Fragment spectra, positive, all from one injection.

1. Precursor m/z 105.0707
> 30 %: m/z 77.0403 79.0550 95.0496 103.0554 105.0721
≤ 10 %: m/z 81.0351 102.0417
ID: Losses from the precursor: C2H4 to 77.0403. Fragments with one fitting formula: 103.0554 C8H7+, 79.0550 C6H7+. No confident formula. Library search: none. Eluted at 83 s.

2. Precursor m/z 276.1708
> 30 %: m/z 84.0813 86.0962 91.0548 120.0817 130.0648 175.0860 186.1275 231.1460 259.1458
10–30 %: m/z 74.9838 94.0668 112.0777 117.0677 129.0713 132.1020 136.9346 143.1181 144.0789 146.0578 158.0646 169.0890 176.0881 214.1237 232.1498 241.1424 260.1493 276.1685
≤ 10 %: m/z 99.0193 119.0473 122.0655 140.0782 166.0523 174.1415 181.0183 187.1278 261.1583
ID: Ion C15H22N3O2+, likely [M+H]+ of C15H21N3O2; structure open. This scan alone may not settle the call. Eluted at 85 s.
Ranked candidates: 3-(4-aminobutyl)-6-benzylpiperazine-2,5-dione, NCCCCC1NC(=O)C(Cc2ccccc2)NC1=O as [M+H]+ (0.12); Lysylphenylalanine, NCCCCC(N)C(=O)NC(Cc1ccccc1)C(=O)O as [M+H-H2O]+ (0.04); something else (0.84)
Peaks: 84.0813: C5H10N+; 86.0962: C5H12N+; 91.0548: C7H7+; 99.0193: C3H3N2O2+; 120.0817: C8H10N+; 129.0713: C10H9+; 132.1020: C6H14NO2+; 143.1181: C7H15N2O+; 169.0890: C12H11N+•; 214.1237: C14H16NO+ (loss of CH6N2O); 259.1458: C15H19N2O2+ (loss of NH3)

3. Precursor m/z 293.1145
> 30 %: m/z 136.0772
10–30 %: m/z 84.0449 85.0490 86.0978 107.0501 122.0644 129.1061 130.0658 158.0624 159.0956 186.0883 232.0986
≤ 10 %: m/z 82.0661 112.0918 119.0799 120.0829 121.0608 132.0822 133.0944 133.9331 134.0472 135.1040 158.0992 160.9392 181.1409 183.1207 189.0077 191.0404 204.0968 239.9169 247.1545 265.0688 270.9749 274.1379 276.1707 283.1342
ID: Ion C14H17N2O5+, likely [M+H]+ of C14H16N2O5; structure open. This scan alone may not settle the call. Eluted at 87 s.
Ranked candidates: Glutamyltyrosine, NC(CCC(=O)NC(Cc1ccc(O)cc1)C(=O)O)C(=O)O as [M+H-H2O]+ (0.04); COC(=O)CC1NC(=O)C(Cc2ccc(O)cc2)NC1=O as [M+H]+ (0.04); alpha-Glutamyl-Tyrosine, NC(CCC(=O)O)C(=O)NC(Cc1ccc(O)cc1)C(=O)O as [M+H-H2O]+ (0.03); something else (0.89)
Peaks: 82.0661: C5H8N+; 84.0449: C4H6NO+; 86.0978: C5H12N+; 107.0501: C7H7O+; 121.0608: C3H9N2O3+; 130.0658: C9H8N+; 132.0822: C9H10N+; 136.0772: C8H10NO+; 232.0986: C13H14NO3+ (loss of CH3NO2)

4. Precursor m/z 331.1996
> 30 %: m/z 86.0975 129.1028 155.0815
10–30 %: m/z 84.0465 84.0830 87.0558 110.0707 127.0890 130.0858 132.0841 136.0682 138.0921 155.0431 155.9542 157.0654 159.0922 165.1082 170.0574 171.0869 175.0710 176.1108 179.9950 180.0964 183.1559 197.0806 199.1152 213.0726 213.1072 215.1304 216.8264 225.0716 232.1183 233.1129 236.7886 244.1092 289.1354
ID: Ion formula probably C14H27N4O5+. This scan alone may not settle the call. Eluted at 91 s.

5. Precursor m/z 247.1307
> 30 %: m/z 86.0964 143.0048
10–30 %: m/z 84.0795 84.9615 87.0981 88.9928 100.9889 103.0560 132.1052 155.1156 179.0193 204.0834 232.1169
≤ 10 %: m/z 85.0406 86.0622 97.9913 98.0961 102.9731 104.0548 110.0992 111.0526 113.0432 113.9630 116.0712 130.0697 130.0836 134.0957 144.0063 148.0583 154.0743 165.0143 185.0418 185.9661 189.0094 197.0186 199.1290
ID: Fragments with one fitting formula: 116.0712 C5H10NO2+, 98.0961 C6H12N+, 86.0964 C5H12N+, 85.0406 C3H5N2O+. No confident formula. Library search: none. Eluted at 92 s.

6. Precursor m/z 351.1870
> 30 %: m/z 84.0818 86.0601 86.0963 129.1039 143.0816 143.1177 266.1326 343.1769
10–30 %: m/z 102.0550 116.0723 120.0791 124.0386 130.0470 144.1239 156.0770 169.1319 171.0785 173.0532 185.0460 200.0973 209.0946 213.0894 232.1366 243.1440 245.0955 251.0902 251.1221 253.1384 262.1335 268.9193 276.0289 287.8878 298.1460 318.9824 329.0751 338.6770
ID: Fragments with one fitting formula: 156.0770 C6H10N3O2+, 143.0816 C6H11N2O2+, 129.1039 C6H13N2O+, 116.0723 C5H10NO2+, 102.0550 C4H8NO2+, 86.0963 C5H12N+, 86.0601 C4H8NO+, 84.0818 C5H10N+. No confident formula. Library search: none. Eluted at 93 s.

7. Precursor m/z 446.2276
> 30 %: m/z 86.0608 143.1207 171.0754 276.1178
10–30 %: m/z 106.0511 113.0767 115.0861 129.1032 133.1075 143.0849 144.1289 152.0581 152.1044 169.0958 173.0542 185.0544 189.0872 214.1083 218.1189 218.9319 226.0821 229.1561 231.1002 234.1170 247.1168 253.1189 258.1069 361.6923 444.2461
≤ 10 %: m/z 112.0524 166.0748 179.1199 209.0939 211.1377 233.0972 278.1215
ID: Ion formula probably C18H32N5O8+. This scan alone may not settle the call. Eluted at 96 s.
Peaks: 86.0608: C4H8NO+; 106.0511: C3H8NO3+; 129.1032: C6H13N2O+; 152.0581: C5H6N5O+; 152.1044: C4H14N3O3+; 171.0754: C5H9N5O2+•; 179.1199: C10H15N2O+; 209.0939: C10H13N2O3+; 214.1083: C10H16NO4+; 218.1189: C13H16NO2+; 229.1561: C11H21N2O3+; 231.1002: C9H15N2O5+; 234.1170: C16H14N2+•; 258.1069: C5H16N5O7+; 276.1178: C5H18N5O8+

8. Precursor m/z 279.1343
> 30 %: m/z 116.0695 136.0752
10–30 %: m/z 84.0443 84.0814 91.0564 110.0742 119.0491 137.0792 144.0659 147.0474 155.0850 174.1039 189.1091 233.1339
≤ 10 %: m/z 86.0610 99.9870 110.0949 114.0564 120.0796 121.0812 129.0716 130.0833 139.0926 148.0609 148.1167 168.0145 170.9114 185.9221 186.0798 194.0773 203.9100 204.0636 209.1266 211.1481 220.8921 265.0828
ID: Ion C14H19N2O4+, likely [M+H]+ of C14H18N2O4; structure open. Eluted at 98 s.

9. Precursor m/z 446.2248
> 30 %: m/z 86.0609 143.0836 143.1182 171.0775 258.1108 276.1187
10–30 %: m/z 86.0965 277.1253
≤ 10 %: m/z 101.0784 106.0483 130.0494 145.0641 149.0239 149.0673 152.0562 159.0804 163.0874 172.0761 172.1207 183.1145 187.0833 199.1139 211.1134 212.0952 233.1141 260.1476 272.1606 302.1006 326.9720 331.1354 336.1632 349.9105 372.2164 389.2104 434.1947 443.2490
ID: Ion C18H32N5O8+, likely [M+H]+ of C18H31N5O8; structure open. Eluted at 101 s.

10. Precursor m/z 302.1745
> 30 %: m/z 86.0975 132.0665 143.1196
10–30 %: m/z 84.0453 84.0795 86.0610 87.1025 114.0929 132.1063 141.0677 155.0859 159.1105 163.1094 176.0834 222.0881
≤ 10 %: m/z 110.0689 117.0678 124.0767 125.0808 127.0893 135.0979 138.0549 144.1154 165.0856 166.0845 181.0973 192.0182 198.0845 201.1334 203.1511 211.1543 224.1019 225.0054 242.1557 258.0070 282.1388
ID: Fragments with one fitting formula: 155.0859 C12H11+, 143.1196 C7H15N2O+, 132.0665 C5H10NO3+, 124.0767 C7H10NO+, 114.0929 C6H12NO+, 86.0975 C5H12N+, 86.0610 C4H8NO+, 84.0453 C4H6NO+. No confident formula. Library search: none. Eluted at 101 s.

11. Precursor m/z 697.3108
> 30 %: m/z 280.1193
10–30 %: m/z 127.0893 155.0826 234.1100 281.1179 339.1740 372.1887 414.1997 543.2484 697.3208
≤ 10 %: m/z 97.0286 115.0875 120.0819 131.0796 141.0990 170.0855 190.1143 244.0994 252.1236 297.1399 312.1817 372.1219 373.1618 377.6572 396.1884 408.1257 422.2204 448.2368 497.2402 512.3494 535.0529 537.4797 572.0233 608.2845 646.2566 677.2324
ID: Fragments with one fitting formula: 120.0819 C8H10N+, 115.0875 C5H11N2O+. No confident formula. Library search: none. Eluted at 105 s.

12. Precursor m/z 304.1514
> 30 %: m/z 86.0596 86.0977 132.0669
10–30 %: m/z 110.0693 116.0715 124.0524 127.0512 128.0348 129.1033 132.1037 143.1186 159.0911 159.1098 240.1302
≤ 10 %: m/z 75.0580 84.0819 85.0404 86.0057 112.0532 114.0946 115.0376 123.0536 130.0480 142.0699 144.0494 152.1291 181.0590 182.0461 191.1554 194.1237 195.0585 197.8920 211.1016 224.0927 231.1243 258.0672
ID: Ion formula C12H22N3O6+; adduct and structure open. This scan alone may not settle the call. Eluted at 106 s.
Ranked candidates for C12H21N3O6 [M+H]+: Asp-Gly-Leu, CC(C)CC(NC(=O)CNC(=O)C(N)CC(=O)O)C(=O)O (0.12); Gly-Asp-Ile, CCC(C)C(NC(=O)C(CC(=O)O)NC(=O)CN)C(=O)O (0.10); Asp-Gly-Ile, CCC(C)C(NC(=O)CNC(=O)C(N)CC(=O)O)C(=O)O (0.10); Gly-Asp-Leu, CC(C)CC(NC(=O)C(CC(=O)O)NC(=O)CN)C(=O)O (0.06); something else (0.62)
Peaks: 84.0819: C5H10N+; 85.0404: C3H5N2O+; 86.0977: C5H12N+; 116.0715: C5H10NO2+; 124.0524: C7H8O2+•; 127.0512: C5H7N2O2+; 128.0348: C5H6NO3+; 129.1033: C6H13N2O+; 132.0669: C5H10NO3+; 132.1037: C6H14NO2+; 143.1186: C7H15N2O+; 224.0927: C11H14NO4+ (loss of CH8N2O2); 231.1243: C11H19O5+ (loss of CH3N3O)

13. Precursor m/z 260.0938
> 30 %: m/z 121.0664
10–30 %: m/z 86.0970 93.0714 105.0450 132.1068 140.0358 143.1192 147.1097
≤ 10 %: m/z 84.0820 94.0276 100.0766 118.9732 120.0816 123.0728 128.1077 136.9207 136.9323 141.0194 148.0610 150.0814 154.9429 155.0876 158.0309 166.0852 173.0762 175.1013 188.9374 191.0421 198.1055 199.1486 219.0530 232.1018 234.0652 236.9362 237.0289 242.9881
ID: Ion formula probably C11H18NO4S+. This scan alone may not settle the call. Eluted at 111 s.
Peaks: 84.0820: C5H10N+; 86.0970: C5H12N+; 93.0714: C7H9+; 100.0766: C5H10NO+; 120.0816: C8H10N+; 121.0664: C8H9O+; 128.1077: C7H14NO+; 140.0358: C6H6NO3+; 141.0194: C6H5O4+; 148.0610: C5H10NO4+; 232.1018: C10H18NO3S+ (loss of CO)

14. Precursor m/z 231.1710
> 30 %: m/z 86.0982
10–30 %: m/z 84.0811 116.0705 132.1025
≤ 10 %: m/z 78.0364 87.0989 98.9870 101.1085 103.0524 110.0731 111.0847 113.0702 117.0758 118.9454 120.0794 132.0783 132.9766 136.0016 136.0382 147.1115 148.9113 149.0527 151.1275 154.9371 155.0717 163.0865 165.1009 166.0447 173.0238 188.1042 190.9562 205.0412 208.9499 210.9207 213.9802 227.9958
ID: Ion C11H23N2O3+, likely [M+H]+ of C11H22N2O3; structure open. Much of the strong signal is not assigned to this ion. Eluted at 113 s.

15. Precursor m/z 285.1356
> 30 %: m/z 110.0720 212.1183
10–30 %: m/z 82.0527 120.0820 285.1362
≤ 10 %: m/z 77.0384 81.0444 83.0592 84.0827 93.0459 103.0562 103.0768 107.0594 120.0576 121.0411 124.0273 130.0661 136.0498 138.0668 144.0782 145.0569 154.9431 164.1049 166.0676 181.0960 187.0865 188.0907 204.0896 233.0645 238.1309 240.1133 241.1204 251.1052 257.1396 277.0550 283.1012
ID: Tentatively CYCLO(-HIS-PHE), O=C1NC(Cc2cnc[nH]2)C(=O)NC1Cc1ccccc1 or a related isomer (C15H16N4O2, [M+H]+). Likely class: Carboxylic acids and derivatives. Eluted at 114 s.
Ranked candidates: CYCLO(-HIS-PHE), O=C1NC(Cc2cnc[nH]2)C(=O)NC1Cc1ccccc1 as [M+H]+ (0.67); Phe-his, NC(Cc1ccccc1)C(=O)NC(Cc1cnc[nH]1)C(=O)O as [M+H-H2O]+ (0.09); something else (0.24)
Peaks: 81.0444: C4H5N2+; 93.0459: C5H5N2+; 110.0720: C5H8N3+; 120.0820: C8H10N+; 121.0411: C6H5N2O+; 130.0661: C9H8N+; 138.0668: C6H8N3O+; 285.1362: precursor

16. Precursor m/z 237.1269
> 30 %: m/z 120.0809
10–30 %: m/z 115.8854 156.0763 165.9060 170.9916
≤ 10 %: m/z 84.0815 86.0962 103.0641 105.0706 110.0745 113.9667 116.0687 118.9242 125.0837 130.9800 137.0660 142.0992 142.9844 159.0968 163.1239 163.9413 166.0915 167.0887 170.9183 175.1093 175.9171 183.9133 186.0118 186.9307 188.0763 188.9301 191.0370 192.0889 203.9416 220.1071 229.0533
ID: Fragments with one fitting formula: 105.0706 C8H9+, 86.0962 C5H12N+, 84.0815 C5H10N+. Candidate ion formulas, none certain: C9H21N2O3S+, score 0.13. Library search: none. Eluted at 116 s.

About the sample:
Source given for the study: multiple bacteria species
Mass spectrometer: maXis
Medium: fecal culture medium with bile salts
Extract: methanol
Time: 72 h anaerobic incubation
Method: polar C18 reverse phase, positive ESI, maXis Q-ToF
Strain: Clostridium sp. HGF2
Material: bacterial culture
Project: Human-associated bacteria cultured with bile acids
